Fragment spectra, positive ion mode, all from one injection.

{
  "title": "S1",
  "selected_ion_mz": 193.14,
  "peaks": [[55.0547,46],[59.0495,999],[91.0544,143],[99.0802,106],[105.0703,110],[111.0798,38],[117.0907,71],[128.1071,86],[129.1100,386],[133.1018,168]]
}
Low-mass fragments fit 117.0907 C6H13O2+. No formula scored well. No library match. Retention time: 274 s.

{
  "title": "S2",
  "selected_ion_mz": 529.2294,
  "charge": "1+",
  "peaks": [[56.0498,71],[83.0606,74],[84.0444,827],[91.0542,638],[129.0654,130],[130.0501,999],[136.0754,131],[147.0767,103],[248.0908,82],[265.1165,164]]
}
Low-mass fragments fit 147.0767 C5H11N2O3+, 136.0754 C8H10NO+, 130.0501 C5H8NO3+, 129.0654 C5H9N2O2+, 91.0542 C7H7+, 84.0444 C4H6NO+, 83.0606 C4H7N2+, 56.0498 C3H6N+. Possible markers: 91.0542 (benzyl or tropylium), 84.0444 (glutamate or glutamine fragment). No formula scored well. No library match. Retention time: 275 s.

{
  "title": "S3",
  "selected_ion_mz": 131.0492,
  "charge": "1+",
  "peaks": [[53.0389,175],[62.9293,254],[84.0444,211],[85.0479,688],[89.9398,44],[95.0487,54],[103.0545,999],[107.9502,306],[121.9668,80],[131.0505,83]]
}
Low-mass fragments fit 103.0545 C8H7+, 53.0389 C4H5+. No formula scored well. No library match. Retention time: 274 s.

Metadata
Organism or sample type: Homo sapiens
Acquired on: Q Exactive
Material: urine
Extract: chloroform/methanol/water (1:3:1)
Smoking: ExSmoker
Clinical group: resistant hypertension patients
Method: pHILIC, Q Exactive, positive mode MS/MS
Dataset: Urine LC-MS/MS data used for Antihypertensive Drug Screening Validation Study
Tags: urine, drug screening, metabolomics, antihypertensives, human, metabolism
